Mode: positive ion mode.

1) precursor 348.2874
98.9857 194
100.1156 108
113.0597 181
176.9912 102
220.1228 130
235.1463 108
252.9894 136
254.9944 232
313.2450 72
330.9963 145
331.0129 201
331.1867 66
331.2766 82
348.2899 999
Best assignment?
Best ion formula, uncertain: C22H38NO2+. This scan alone may not settle the call. Eluted at 1.9 min.

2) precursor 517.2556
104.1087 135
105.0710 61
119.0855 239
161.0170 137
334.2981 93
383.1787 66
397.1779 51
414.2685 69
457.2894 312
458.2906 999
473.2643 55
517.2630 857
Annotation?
Small ions: 119.0855 C9H11+, 105.0710 C8H9+. No formula scored well. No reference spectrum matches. Eluted at 1.9 min.

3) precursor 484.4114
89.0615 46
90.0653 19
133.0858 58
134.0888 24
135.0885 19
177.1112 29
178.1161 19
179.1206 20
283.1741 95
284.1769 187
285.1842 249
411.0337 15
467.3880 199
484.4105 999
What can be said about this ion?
Best ion formula, uncertain: C25H56NO7+. What was isolated is the M+2 isotope of that ion. Eluted at 2.1 min.

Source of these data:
Sample origin: Rattus norvegicus
Method: RP LC-QTOF
Treatment: untrained control
Sex: Male
Time: 126 week of age
Material: plasma
Strain: low capacity runner (LCR)
Title: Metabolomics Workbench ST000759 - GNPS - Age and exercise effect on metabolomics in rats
